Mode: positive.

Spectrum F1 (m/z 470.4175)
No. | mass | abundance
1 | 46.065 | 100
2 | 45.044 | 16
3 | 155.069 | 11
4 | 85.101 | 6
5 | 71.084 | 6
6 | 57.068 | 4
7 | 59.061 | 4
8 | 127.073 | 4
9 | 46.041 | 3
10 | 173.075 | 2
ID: Small ions: 85.101 C6H13+, 71.084 C5H11+, 46.065 C2H8N+. Ranked ion formulas (unconfirmed): C28H56NO4+ (49% of fragment height). Eluted at 7052 s.

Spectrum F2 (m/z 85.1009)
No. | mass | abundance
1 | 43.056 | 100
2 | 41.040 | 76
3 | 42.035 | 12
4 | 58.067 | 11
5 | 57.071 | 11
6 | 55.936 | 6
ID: Ion formula C6H13+; adduct and structure open. May be an in-source fragment. Much of the strong signal is not assigned to this ion. Eluted at 7075 s.

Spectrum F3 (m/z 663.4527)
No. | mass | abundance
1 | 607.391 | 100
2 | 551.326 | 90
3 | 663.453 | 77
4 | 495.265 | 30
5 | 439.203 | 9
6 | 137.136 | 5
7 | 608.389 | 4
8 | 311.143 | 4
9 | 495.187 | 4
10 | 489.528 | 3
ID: [M+H]+ of C42H63O4P, probably Tris(2,4-di-tert-butylphenyl)phosphate, CC(C)(C)c1ccc(OP(=O)(Oc2ccc(C(C)(C)C)cc2C(C)(C)C)Oc2ccc(C(C)(C)C)cc2C(C)(C)C)c(C(C)(C)C)c1. Eluted at 6997 s.
Peak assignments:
663.453: C42H64O4P+ precursor
607.391: C38H56O4P+ (C4H8 lost)
551.326: C34H48O4P+
495.265: C30H40O4P+
439.203: C26H32O4P+
311.143: C23H19O+
Possible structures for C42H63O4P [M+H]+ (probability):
Tris(2,4-di-tert-butylphenyl)phosphate, CC(C)(C)c1ccc(OP(=O)(Oc2ccc(C(C)(C)C)cc2C(C)(C)C)Oc2ccc(C(C)(C)C)cc2C(C)(C)C)c(C(C)(C)C)c1 76%
none of these 24%

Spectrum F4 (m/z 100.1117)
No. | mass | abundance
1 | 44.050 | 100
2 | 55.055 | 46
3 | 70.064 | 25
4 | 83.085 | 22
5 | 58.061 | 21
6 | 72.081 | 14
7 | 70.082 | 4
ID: Likely formula C6H13N ([M+H]+, ion C6H14N+). Eluted at 7003 s.
Peak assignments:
83.085: C6H11+ (NH3 lost)
72.081: C4H10N+ (C2H4 lost)
55.055: C4H7+ (C2H7N lost)
44.050: C2H6N+ (C4H8 lost)
Possible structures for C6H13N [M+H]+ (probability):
Cyclohexylamine, NC1CCCCC1 15%
CC1CCCCN1 7%
none of these 78%

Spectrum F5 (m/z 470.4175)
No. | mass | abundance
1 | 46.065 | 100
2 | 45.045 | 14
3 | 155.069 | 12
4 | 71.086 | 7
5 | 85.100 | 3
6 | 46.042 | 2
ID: Small ions: 71.086 C5H11+, 46.065 C2H8N+. Ranked ion formulas (unconfirmed): C28H56NO4+ (68% of fragment height). Eluted at 7125 s.

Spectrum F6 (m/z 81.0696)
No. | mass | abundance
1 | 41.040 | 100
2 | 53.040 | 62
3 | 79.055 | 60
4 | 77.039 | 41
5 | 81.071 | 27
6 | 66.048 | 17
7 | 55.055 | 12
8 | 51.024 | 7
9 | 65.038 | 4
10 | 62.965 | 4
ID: Tentative composition C6H9+. May be an in-source fragment. Eluted at 7061 s.

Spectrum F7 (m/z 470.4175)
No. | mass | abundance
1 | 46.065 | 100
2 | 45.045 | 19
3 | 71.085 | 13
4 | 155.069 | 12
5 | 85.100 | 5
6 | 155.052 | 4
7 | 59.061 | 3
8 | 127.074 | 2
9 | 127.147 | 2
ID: Small ions: 85.100 C6H13+, 71.085 C5H11+, 46.065 C2H8N+. Ranked ion formulas (unconfirmed): C28H56NO4+ (48% of fragment height). Eluted at 6951 s.

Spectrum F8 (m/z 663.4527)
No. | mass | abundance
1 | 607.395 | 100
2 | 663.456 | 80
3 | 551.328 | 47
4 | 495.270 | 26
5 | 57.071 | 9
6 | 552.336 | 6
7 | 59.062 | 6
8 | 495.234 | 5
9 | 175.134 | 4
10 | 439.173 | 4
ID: [M+H]+ of C42H63O4P, probably Tris(2,4-di-tert-butylphenyl)phosphate, CC(C)(C)c1ccc(OP(=O)(Oc2ccc(C(C)(C)C)cc2C(C)(C)C)Oc2ccc(C(C)(C)C)cc2C(C)(C)C)c(C(C)(C)C)c1. Eluted at 7069 s.
Peak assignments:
663.456: C42H64O4P+ precursor
607.395: C38H56O4P+ (C4H8 lost)
551.328: C34H48O4P+
Possible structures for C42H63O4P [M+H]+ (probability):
Tris(2,4-di-tert-butylphenyl)phosphate, CC(C)(C)c1ccc(OP(=O)(Oc2ccc(C(C)(C)C)cc2C(C)(C)C)Oc2ccc(C(C)(C)C)cc2C(C)(C)C)c(C(C)(C)C)c1 75%
none of these 25%

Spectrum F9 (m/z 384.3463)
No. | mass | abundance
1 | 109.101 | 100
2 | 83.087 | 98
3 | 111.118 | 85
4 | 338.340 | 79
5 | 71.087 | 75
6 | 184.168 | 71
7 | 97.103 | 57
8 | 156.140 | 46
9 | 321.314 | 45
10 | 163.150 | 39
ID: Tentative composition C23H46NO3+. The call may need more than this one scan. Eluted at 7133 s.

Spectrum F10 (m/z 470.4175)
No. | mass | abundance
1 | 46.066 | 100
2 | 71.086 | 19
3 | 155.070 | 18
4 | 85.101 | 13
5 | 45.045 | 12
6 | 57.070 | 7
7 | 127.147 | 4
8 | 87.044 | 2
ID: Ranked ion formulas (unconfirmed): C28H56NO4+ (83% of fragment height). If C28H56NO4+: main product ions: 155.070 C8H11O3+, 85.101 C6H13+, 71.086 C5H11+, 57.070 C4H9+, 46.066 C2H8N+. Eluted at 7195 s.

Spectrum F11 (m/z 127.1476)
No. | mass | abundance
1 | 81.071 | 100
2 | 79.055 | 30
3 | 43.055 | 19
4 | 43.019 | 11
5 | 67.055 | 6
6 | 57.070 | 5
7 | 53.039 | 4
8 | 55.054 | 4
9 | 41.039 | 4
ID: Ion formula C9H19+; adduct and structure open. Much of the strong signal is not assigned to this ion. Eluted at 7006 s.

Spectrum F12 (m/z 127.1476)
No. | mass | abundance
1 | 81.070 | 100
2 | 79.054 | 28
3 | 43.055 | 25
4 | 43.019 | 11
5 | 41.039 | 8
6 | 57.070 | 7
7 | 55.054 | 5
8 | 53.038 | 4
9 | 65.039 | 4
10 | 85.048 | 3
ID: Ion formula C9H19+; adduct and structure open. Much of the strong signal is not assigned to this ion. Eluted at 7039 s.

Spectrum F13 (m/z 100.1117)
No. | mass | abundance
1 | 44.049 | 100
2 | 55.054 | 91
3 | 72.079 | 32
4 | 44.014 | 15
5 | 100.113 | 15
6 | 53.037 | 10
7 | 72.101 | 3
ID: Likely formula C6H13N ([M+H]+, ion C6H14N+). Eluted at 6966 s.
Peak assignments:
100.113: C6H14N+ precursor
55.054: C4H7+ (C2H7N lost)
44.049: C2H6N+ (C4H8 lost)

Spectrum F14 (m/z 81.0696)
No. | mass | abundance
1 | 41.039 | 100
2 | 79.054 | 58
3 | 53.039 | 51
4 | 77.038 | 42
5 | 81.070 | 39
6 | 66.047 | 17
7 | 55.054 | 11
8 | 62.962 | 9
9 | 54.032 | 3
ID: Tentative composition C6H9+. Eluted at 7173 s.
Peak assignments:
81.070: C6H9+ precursor
55.054: C4H7+ (C2H2 lost)
53.039: C4H5+ (C2H4 lost)
41.039: C3H5+ (C3H4 lost)

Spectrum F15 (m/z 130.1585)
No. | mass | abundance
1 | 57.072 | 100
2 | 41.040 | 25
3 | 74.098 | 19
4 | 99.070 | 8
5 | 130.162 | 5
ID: Ion formula C8H20N+; adduct and structure open. This scan alone may not settle the call. Much of the strong signal is not assigned to this ion. Eluted at 7028 s.

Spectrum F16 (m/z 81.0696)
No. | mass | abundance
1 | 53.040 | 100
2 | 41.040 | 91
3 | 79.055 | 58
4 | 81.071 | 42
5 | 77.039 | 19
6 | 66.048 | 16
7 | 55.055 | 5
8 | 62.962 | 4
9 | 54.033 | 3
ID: Tentative composition C6H9+. Eluted at 7096 s.

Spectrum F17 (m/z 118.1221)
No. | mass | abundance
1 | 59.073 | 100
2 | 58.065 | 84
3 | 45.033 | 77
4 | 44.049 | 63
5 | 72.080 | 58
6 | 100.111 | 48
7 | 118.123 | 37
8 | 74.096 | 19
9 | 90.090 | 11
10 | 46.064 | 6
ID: [M+H]+ of C6H15NO, probably N,N-Diethylethanolamine, CCN(CC)CCO. Eluted at 7105 s.
Peak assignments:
118.123: C6H16NO+ precursor
100.111: C6H14N+ (H2O lost)
90.090: C4H12NO+ (C2H4 lost)
74.096: C4H12N+ (C2H4O lost)
72.080: C4H10N+ (C2H6O lost)
58.065: C3H8N+ (C3H8O lost)
46.064: C2H8N+ (C4H8O lost)
45.033: C2H5O+ (C4H11N lost)
44.049: C2H6N+ (C4H10O lost)
Possible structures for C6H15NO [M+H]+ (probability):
N,N-Diethylethanolamine, CCN(CC)CCO 80%
none of these 20%

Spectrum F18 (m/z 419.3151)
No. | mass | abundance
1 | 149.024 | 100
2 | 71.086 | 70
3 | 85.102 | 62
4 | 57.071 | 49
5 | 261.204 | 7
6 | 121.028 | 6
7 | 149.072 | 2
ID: Ranked ion formulas (unconfirmed): C26H43O4+ (72% of fragment height). If right, neutral C26H42O4, [M+H]+. If C26H43O4+: assigned ions: 261.204 C14H29O4+, 149.024 C8H5O3+, 121.028 C7H5O2+, 85.102 C6H13+, 71.086 C5H11+. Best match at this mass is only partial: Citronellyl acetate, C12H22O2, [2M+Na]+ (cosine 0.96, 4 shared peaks). Eluted at 7166 s.

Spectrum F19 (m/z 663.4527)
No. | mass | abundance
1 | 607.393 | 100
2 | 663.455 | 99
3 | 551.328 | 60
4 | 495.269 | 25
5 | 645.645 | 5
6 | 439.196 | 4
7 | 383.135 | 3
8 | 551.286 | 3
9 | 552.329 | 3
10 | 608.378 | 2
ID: [M+H]+ of C42H63O4P, probably Tris(2,4-di-tert-butylphenyl)phosphate, CC(C)(C)c1ccc(OP(=O)(Oc2ccc(C(C)(C)C)cc2C(C)(C)C)Oc2ccc(C(C)(C)C)cc2C(C)(C)C)c(C(C)(C)C)c1. Eluted at 6964 s.
Peak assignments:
663.455: C42H64O4P+ precursor
607.393: C38H56O4P+ (C4H8 lost)
551.328: C34H48O4P+
495.269: C30H40O4P+
Possible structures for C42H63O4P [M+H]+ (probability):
Tris(2,4-di-tert-butylphenyl)phosphate, CC(C)(C)c1ccc(OP(=O)(Oc2ccc(C(C)(C)C)cc2C(C)(C)C)Oc2ccc(C(C)(C)C)cc2C(C)(C)C)c(C(C)(C)C)c1 77%
none of these 23%

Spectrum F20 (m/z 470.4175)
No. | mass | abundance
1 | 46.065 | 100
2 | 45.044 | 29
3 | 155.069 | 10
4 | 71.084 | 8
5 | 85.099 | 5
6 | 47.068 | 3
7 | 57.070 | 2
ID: Small ions: 46.065 C2H8N+. Ranked ion formulas (unconfirmed): C28H56NO4+ (45% of fragment height). Eluted at 7019 s.

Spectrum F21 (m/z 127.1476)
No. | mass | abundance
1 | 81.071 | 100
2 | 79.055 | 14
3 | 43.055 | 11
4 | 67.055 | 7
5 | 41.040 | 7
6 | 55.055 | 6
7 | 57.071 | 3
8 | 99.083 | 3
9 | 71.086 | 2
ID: Ion formula C9H19+; adduct and structure open. Much of the strong signal is not assigned to this ion. Eluted at 7073 s.

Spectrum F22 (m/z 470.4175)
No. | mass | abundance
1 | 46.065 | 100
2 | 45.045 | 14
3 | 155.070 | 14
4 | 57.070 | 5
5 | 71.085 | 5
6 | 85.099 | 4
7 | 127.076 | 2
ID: Ranked ion formulas (unconfirmed): C28H56NO4+ (70% of fragment height). If C28H56NO4+: peaks explained: 155.070 C8H11O3+, 71.085 C5H11+, 57.070 C4H9+, 46.065 C2H8N+. Eluted at 7087 s.

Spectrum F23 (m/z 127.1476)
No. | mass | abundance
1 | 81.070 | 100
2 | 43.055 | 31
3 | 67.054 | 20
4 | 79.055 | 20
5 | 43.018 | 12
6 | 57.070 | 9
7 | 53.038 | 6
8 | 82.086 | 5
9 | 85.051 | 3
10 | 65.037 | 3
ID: Ion formula C9H19+; adduct and structure open. Much of the strong signal is not assigned to this ion. Eluted at 7142 s.

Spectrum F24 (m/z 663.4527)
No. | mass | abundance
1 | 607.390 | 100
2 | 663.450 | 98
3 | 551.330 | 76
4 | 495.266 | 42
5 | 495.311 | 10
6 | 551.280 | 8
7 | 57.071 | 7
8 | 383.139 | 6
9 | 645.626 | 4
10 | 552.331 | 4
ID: [M+H]+ of C42H63O4P, probably Tris(2,4-di-tert-butylphenyl)phosphate, CC(C)(C)c1ccc(OP(=O)(Oc2ccc(C(C)(C)C)cc2C(C)(C)C)Oc2ccc(C(C)(C)C)cc2C(C)(C)C)c(C(C)(C)C)c1. Eluted at 7139 s.
Peak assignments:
663.450: C42H64O4P+ precursor
607.390: C38H56O4P+ (C4H8 lost)
551.330: C34H48O4P+
495.266: C30H40O4P+
383.139: C22H24O4P+
57.071: C4H9+ (piece *C(C)(C)C)
Possible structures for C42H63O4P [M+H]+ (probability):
Tris(2,4-di-tert-butylphenyl)phosphate, CC(C)(C)c1ccc(OP(=O)(Oc2ccc(C(C)(C)C)cc2C(C)(C)C)Oc2ccc(C(C)(C)C)cc2C(C)(C)C)c(C(C)(C)C)c1 76%
none of these 24%

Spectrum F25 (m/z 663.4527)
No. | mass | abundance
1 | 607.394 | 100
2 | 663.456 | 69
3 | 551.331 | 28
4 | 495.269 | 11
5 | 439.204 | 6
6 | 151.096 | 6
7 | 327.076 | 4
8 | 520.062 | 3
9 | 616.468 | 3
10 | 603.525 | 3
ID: [M+H]+ of C42H63O4P, probably Tris(2,4-di-tert-butylphenyl)phosphate, CC(C)(C)c1ccc(OP(=O)(Oc2ccc(C(C)(C)C)cc2C(C)(C)C)Oc2ccc(C(C)(C)C)cc2C(C)(C)C)c(C(C)(C)C)c1. Likely class: Organic phosphoric acids and derivatives. Eluted at 7034 s.
Peak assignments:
663.456: C42H64O4P+ precursor
607.394: C38H56O4P+ (C4H8 lost)
551.331: C34H48O4P+
495.269: C30H40O4P+
439.204: C26H32O4P+
Possible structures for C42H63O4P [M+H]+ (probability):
Tris(2,4-di-tert-butylphenyl)phosphate, CC(C)(C)c1ccc(OP(=O)(Oc2ccc(C(C)(C)C)cc2C(C)(C)C)Oc2ccc(C(C)(C)C)cc2C(C)(C)C)c(C(C)(C)C)c1 75%
none of these 25%

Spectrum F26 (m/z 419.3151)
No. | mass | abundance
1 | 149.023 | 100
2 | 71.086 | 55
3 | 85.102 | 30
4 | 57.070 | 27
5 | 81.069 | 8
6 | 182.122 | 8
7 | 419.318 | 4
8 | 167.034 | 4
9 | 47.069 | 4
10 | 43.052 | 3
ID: Ranked ion formulas (unconfirmed): C26H43O4+ (73% of fragment height). If C26H43O4+: assigned ions: 149.023 C8H5O3+, 85.102 C6H13+, 81.069 C6H9+, 71.086 C5H11+, 57.070 C4H9+. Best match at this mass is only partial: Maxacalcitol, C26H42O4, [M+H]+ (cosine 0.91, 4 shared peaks). Eluted at 7090 s.

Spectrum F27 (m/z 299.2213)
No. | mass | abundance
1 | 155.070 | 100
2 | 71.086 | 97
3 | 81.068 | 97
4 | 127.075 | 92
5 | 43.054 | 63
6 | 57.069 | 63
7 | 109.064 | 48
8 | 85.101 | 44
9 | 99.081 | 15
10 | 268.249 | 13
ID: Tentative composition C17H31O4+. This ion alone may not settle the call. Eluted at 7046 s.
Peak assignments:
155.070: C8H11O3+
127.075: C7H11O2+
99.081: C6H11O+
85.101: C6H13+
71.086: C5H11+
43.054: C3H7+

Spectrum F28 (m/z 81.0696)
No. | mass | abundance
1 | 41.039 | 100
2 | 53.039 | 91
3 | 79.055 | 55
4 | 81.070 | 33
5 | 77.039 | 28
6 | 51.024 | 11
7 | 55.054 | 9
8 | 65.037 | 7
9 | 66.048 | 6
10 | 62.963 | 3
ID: Tentative composition C6H9+. May be an in-source fragment. Eluted at 7013 s.
Peak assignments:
81.070: C6H9+ precursor
55.054: C4H7+ (C2H2 lost)
53.039: C4H5+ (C2H4 lost)
51.024: C4H3+ (C2H6 lost)
41.039: C3H5+ (C3H4 lost)

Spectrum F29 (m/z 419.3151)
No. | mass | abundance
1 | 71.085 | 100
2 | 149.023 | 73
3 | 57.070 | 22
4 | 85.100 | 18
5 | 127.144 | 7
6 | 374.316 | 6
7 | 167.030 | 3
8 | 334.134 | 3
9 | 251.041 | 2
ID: Ranked ion formulas (unconfirmed): C26H43O4+ (68% of fragment height). If right, neutral C26H42O4, [M+H]+. If C26H43O4+: peaks explained: 149.023 C8H5O3+, 71.085 C5H11+, 57.070 C4H9+. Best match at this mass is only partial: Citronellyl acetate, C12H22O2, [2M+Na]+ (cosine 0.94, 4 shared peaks). Eluted at 7125 s.

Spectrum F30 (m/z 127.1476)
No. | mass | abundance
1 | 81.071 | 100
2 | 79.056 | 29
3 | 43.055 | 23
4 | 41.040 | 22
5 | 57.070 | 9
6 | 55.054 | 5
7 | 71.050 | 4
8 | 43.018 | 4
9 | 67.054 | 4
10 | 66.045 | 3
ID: Ion formula C9H19+; adduct and structure open. Much of the strong signal is not assigned to this ion. Eluted at 7174 s.

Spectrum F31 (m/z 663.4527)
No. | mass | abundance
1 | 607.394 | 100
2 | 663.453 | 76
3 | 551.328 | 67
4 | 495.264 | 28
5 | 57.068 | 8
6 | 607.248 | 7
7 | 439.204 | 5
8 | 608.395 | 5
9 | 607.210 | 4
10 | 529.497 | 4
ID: [M+H]+ of C42H63O4P, probably Tris(2,4-di-tert-butylphenyl)phosphate, CC(C)(C)c1ccc(OP(=O)(Oc2ccc(C(C)(C)C)cc2C(C)(C)C)Oc2ccc(C(C)(C)C)cc2C(C)(C)C)c(C(C)(C)C)c1. Eluted at 7175 s.
Peak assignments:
663.453: C42H64O4P+ precursor
607.394: C38H56O4P+ (C4H8 lost)
551.328: C34H48O4P+
495.264: C30H40O4P+
439.204: C26H32O4P+
Possible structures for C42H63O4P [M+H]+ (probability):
Tris(2,4-di-tert-butylphenyl)phosphate, CC(C)(C)c1ccc(OP(=O)(Oc2ccc(C(C)(C)C)cc2C(C)(C)C)Oc2ccc(C(C)(C)C)cc2C(C)(C)C)c(C(C)(C)C)c1 75%
none of these 25%

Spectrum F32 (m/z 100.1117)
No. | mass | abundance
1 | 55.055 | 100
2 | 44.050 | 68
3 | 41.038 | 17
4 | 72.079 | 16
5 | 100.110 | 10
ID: Likely formula C6H13N ([M+H]+, ion C6H14N+). Eluted at 7119 s.
Peak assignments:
55.055: C4H7+ (C2H7N lost)
44.050: C2H6N+ (C4H8 lost)
41.038: C3H5+ (C3H9N lost)

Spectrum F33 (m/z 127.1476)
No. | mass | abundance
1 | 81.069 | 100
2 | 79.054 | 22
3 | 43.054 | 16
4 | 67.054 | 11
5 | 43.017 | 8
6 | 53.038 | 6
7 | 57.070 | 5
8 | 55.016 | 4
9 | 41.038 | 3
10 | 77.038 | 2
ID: Ion formula C9H19+; adduct and structure open. Much of the strong signal is not assigned to this ion. Eluted at 6937 s.

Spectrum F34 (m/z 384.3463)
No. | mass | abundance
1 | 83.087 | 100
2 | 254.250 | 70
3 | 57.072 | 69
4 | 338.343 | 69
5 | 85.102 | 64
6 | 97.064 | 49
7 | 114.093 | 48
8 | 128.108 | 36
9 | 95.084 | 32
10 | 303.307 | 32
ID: Tentative composition C23H46NO3+. The call may need more than this one scan. Eluted at 6978 s.

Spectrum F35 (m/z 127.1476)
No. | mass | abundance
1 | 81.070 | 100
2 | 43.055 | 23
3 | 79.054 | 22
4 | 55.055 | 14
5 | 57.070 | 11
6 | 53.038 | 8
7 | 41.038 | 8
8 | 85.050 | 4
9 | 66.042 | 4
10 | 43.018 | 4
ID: Ion formula C9H19+; adduct and structure open. Much of the strong signal is not assigned to this ion. Eluted at 6972 s.

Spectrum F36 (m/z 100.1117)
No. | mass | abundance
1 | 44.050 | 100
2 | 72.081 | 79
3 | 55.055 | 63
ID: Likely formula C6H13N ([M+H]+, ion C6H14N+). Eluted at 7197 s.
Peak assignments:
72.081: C4H10N+ (C2H4 lost)
55.055: C4H7+ (C2H7N lost)
44.050: C2H6N+ (C4H8 lost)

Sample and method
Organism: Homo sapiens
MS platform: 6545 Q-TOF LC/MS
Sample: a blank or control run
Study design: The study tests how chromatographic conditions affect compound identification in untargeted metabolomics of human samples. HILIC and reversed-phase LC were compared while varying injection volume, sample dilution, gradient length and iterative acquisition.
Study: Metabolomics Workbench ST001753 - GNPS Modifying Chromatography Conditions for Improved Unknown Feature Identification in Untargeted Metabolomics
